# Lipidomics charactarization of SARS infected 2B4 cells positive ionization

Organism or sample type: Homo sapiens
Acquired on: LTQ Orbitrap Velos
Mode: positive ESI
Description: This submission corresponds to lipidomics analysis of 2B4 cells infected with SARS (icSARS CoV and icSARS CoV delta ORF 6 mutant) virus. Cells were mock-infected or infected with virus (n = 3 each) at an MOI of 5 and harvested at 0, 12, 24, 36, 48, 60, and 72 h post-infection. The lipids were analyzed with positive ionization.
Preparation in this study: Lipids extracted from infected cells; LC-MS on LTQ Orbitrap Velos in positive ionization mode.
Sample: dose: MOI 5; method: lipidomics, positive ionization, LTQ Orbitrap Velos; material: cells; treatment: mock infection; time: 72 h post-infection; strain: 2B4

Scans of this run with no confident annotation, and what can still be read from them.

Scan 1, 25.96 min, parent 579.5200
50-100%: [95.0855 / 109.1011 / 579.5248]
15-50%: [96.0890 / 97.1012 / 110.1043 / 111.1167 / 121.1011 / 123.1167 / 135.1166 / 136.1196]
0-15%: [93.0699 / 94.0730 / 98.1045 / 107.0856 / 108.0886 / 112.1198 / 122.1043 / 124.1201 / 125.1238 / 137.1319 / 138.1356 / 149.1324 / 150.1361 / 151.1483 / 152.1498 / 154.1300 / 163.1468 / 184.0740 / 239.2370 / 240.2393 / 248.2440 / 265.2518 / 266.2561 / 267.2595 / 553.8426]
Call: Low-mass fragments fit 151.1483 C11H19+, 149.1324 C11H17+, 137.1319 C10H17+, 135.1166 C10H15+, 123.1167 C9H15+, 121.1011 C9H13+, 111.1167 C8H15+, 109.1011 C8H13+, 107.0856 C8H11+, 97.1012 C7H13+, 95.0855 C7H11+, 93.0699 C7H9+. No formula scored well. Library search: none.

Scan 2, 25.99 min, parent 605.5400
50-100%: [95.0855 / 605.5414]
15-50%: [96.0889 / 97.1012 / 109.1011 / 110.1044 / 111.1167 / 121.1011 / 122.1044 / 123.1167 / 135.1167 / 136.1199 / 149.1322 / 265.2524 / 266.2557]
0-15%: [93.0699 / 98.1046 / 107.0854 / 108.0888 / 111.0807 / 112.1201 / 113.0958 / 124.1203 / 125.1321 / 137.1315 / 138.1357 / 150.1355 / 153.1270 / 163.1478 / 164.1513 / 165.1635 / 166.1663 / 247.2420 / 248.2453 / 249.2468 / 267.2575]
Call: Tentative composition C39H71O4+.

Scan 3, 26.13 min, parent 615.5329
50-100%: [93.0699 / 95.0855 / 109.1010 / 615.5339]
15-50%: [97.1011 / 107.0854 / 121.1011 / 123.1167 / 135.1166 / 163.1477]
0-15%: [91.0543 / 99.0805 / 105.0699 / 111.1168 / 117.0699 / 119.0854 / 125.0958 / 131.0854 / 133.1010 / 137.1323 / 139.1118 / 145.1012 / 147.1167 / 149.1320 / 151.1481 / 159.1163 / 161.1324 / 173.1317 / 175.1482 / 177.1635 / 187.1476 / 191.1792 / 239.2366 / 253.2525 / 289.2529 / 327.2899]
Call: Tentative composition C40H71O4+. Estimated probability 0.87.
Peaks:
  615.5339 C40H71O4+ precursor
  327.2899 C20H39O3+
  289.2529 C20H33O+
  253.2525 C17H33O+
  239.2366 C16H31O+
  191.1792 C14H23+
  187.1476 C14H19+
  177.1635 C13H21+
  175.1482 C13H19+
  173.1317 C13H17+
  163.1477 C12H19+
  161.1324 C12H17+
  159.1163 C12H15+
  151.1481 C11H19+
  149.1320 C11H17+
  147.1167 C11H15+
  145.1012 C11H13+
  139.1118 C9H15O+
  137.1323 C10H17+
  135.1166 C10H15+
  133.1010 C10H13+
  131.0854 C10H11+
  125.0958 C8H13O+
  123.1167 C9H15+
  121.1011 C9H13+
  119.0854 C9H11+
  117.0699 C9H9+
  111.1168 C8H15+
  109.1010 C8H13+
  107.0854 C8H11+
  105.0699 C8H9+
  99.0805 C6H11O+
  97.1011 C7H13+
  95.0855 C7H11+
  93.0699 C7H9+
  91.0543 C7H7+

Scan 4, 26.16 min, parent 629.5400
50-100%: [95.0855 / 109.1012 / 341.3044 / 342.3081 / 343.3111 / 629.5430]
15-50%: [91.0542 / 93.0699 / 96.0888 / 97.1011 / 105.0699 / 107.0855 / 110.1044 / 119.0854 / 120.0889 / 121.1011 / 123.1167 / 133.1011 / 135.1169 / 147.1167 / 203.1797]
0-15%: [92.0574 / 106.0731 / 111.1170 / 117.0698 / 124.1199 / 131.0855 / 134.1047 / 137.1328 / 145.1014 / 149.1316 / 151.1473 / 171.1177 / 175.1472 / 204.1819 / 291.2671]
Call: Low-mass fragments fit 151.1473 C11H19+, 149.1316 C11H17+, 147.1167 C11H15+, 145.1014 C11H13+, 137.1328 C10H17+, 135.1169 C10H15+, 133.1011 C10H13+, 131.0855 C10H11+, 123.1167 C9H15+, 121.1011 C9H13+, 119.0854 C9H11+, 117.0698 C9H9+, 111.1170 C8H15+, 109.1012 C8H13+, 107.0855 C8H11+, 105.0699 C8H9+, 97.1011 C7H13+, 95.0855 C7H11+, 93.0699 C7H9+, 91.0542 C7H7+. Commonly read as 91.0542 (benzyl or tropylium), though other structures fit. No formula scored well. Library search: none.

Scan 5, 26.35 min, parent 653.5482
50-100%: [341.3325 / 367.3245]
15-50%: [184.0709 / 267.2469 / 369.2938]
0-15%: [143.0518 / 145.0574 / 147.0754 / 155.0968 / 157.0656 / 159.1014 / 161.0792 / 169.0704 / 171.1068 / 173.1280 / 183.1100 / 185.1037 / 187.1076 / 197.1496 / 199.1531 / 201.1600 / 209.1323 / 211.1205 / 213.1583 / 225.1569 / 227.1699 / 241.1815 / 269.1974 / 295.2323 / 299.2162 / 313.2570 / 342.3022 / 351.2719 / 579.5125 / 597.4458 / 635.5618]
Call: Composition C43H73O4+; not identified further. A better scan would help confirm this. Much of the strong signal is not assigned to this ion.

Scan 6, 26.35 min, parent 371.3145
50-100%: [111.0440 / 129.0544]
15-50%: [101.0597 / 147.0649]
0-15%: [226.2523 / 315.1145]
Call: [M+H]+ of C22H42O4, probably Di(2-ethylhexyl) adipate, CCCCC(CC)COC(=O)CCCCC(=O)OCC(CC)CCCC. Likely class: Fatty Acyls. Estimated probability 0.76.
Peaks:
  147.0649 C6H11O4+
  129.0544 C6H9O3+
  111.0440 C6H7O2+
  101.0597 C5H9O2+
Possible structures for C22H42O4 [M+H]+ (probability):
  Di(2-ethylhexyl) adipate, CCCCC(CC)COC(=O)CCCCC(=O)OCC(CC)CCCC, p=0.76
  Dioctyl adipate, CCCCCCCCOC(=O)CCCCC(=O)OCCCCCCCC, p=0.07
  something else, p=0.17

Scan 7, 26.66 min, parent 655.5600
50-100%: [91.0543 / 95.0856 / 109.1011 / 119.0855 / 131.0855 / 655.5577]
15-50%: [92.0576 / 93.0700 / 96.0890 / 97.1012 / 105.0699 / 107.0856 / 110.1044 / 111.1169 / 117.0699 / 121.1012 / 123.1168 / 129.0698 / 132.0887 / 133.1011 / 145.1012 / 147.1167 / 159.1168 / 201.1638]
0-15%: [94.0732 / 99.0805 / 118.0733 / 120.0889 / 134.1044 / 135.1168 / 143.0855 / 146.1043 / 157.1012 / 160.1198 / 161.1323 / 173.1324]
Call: Low-mass fragments fit 173.1324 C13H17+, 161.1323 C12H17+, 159.1168 C12H15+, 157.1012 C12H13+, 147.1167 C11H15+, 145.1012 C11H13+, 143.0855 C11H11+, 135.1168 C10H15+, 133.1011 C10H13+, 131.0855 C10H11+, 129.0698 C10H9+, 123.1168 C9H15+, 121.1012 C9H13+, 119.0855 C9H11+, 117.0699 C9H9+, 111.1169 C8H15+, 109.1011 C8H13+, 107.0856 C8H11+, 105.0699 C8H9+, 99.0805 C6H11O+, 97.1012 C7H13+, 95.0856 C7H11+, 93.0700 C7H9+, 91.0543 C7H7+. Commonly read as 91.0543 (benzyl or tropylium), though other structures fit. Ranked ion formulas (unconfirmed): C38H75N2O6+ (96% of fragment height). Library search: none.

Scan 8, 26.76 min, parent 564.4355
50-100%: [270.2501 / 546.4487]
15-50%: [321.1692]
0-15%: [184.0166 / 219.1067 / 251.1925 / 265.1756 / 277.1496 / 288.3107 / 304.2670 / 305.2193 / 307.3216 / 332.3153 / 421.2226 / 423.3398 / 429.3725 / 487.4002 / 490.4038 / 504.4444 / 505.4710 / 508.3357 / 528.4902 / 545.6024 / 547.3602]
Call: Composition C30H63NO6P+; not identified further. A better scan would help confirm this. Much of the strong signal is not assigned to this ion.

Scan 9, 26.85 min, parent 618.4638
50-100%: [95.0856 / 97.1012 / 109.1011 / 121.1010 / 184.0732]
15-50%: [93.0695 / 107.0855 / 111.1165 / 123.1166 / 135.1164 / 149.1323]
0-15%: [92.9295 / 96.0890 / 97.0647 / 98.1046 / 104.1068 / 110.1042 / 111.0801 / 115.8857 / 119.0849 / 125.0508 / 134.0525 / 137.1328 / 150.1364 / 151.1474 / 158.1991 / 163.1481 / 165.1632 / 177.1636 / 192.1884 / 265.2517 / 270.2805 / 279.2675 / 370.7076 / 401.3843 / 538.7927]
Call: Low-mass fragments fit 165.1632 C12H21+, 163.1481 C12H19+, 149.1323 C11H17+, 137.1328 C10H17+, 135.1164 C10H15+, 123.1166 C9H15+, 121.1010 C9H13+, 111.1165 C8H15+, 109.1011 C8H13+, 107.0855 C8H11+, 104.1068 C5H14NO+, 97.1012 C7H13+, 95.0856 C7H11+, 93.0695 C7H9+. Ranked ion formulas (unconfirmed): C37H65NO4P+ (92% of fragment height). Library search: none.

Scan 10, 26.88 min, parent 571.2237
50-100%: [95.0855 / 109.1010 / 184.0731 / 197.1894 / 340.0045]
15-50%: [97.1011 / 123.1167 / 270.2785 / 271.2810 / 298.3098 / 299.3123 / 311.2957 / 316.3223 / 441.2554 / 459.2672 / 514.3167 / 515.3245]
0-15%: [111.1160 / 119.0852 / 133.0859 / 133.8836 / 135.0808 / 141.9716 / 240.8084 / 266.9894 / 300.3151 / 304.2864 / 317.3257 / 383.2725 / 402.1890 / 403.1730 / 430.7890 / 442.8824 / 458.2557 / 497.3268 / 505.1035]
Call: Low-mass fragments fit 135.0808 C9H11O+, 133.0859 C6H13O3+, 123.1167 C9H15+, 119.0852 C9H11+, 111.1160 C8H15+, 109.1010 C8H13+, 97.1011 C7H13+, 95.0855 C7H11+. No formula scored well. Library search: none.

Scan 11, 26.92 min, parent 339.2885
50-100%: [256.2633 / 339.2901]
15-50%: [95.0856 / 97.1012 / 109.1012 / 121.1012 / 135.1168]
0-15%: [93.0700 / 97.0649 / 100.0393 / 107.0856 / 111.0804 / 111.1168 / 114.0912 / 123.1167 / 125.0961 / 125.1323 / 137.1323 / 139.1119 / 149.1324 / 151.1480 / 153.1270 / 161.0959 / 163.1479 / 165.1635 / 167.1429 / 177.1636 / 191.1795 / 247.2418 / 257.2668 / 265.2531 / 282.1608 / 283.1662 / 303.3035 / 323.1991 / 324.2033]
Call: Composition C21H39O3+; not identified further. Estimated probability 1.00.
Peaks:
  339.2901 C21H39O3+ precursor
  265.2531 C18H33O+ (loss of C3H6O2)
  247.2418 C18H31+ (loss of C3H8O3)
  191.1795 C14H23+
  177.1636 C13H21+
  165.1635 C12H21+
  163.1479 C12H19+
  153.1270 C10H17O+
  151.1480 C11H19+
  149.1324 C11H17+
  139.1119 C9H15O+
  137.1323 C10H17+
  135.1168 C10H15+
  125.0961 C8H13O+
  123.1167 C9H15+
  121.1012 C9H13+
  111.1168 C8H15+
  111.0804 C7H11O+
  109.1012 C8H13+
  107.0856 C8H11+
  97.1012 C7H13+
  97.0649 C6H9O+
  95.0856 C7H11+
  93.0700 C7H9+

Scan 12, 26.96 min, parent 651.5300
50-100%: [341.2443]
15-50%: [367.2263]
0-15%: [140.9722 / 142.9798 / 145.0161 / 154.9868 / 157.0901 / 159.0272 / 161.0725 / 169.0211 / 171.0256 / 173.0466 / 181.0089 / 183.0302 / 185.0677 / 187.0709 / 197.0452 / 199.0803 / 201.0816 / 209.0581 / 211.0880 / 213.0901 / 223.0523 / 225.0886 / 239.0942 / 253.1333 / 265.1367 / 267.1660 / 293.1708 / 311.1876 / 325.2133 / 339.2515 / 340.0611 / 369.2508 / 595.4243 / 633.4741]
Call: Composition C43H71O4+; not identified further. A better scan would help confirm this.

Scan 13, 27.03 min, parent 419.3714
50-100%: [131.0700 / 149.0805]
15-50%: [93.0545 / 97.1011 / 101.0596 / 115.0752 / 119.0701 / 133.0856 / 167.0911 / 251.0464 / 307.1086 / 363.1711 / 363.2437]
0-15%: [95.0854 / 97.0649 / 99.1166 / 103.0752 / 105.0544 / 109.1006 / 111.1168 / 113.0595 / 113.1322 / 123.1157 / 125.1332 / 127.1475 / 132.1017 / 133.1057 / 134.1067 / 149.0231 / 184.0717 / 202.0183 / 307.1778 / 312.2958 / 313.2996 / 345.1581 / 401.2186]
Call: C24H51O5+; most likely C24H50O5 as [M+H]+. No structure assigned. Likely class: Glycerolipids. A better scan would help confirm this. Estimated probability 0.79.
Peaks:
  167.0911 C6H15O5+
  149.0805 C6H13O4+
  131.0700 C6H11O3+
  125.1332 C9H17+
  119.0701 C5H11O3+
  115.0752 C6H11O2+
  113.0595 C6H9O2+
  111.1168 C8H15+
  105.0544 C4H9O3+
  103.0752 C5H11O2+
  101.0596 C5H9O2+
  99.1166 C7H15+
  97.1011 C7H13+
  95.0854 C7H11+
  93.0545 C3H9O3+
Possible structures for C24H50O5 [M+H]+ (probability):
  CC(C)CCCCCCCCCCCCCCCOCC(O)COCC(O)CO, p=0.13
  CCCCCCC(C)CCCCCCCCCCOCC(O)COCC(O)CO, p=0.07
  3-(2-hydroxy-3-octadecoxypropoxy)propane-1,2-diol, CCCCCCCCCCCCCCCCCCOCC(O)COCC(O)CO, p=0.06
  something else, p=0.74

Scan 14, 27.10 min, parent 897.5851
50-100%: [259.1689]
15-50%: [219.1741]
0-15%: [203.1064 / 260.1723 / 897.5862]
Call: Tentative composition C49H86O12P+. Another ion of the same compound would help confirm this. Estimated probability 0.58.
Peaks:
  897.5862 C49H86O12P+ precursor
  259.1689 C17H23O2+
  219.1741 C15H23O+
  203.1064 C13H15O2+

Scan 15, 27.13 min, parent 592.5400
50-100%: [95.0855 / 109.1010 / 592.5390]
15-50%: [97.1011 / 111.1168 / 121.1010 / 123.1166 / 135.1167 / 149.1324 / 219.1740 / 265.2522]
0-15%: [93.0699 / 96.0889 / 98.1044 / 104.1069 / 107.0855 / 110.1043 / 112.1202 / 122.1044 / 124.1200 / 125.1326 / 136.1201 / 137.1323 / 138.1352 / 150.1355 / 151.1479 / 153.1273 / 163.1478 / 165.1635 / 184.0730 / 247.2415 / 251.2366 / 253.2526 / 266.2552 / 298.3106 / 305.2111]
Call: Tentative composition C38H71O4+.

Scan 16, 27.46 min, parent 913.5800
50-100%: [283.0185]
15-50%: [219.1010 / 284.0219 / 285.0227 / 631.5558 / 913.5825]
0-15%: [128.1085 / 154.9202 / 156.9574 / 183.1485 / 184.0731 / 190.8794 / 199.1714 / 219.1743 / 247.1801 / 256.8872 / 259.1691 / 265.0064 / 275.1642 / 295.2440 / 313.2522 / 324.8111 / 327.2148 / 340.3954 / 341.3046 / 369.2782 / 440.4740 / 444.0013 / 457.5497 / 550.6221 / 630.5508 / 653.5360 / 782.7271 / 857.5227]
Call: C47H87NaO13P+; most likely C47H87O13P as [M+Na]+. No structure assigned. Likely class: Glycerophospholipids. Estimated probability 0.80.
Peaks:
  913.5825 C47H87NaO13P+ precursor
  341.3046 C21H41O3+
  283.0185 C6H13NaO9P+
  275.1642 C17H23O3+
  219.1743 C15H23O+
  219.1010 C13H15O3+
  184.0731 C9H12O4+•
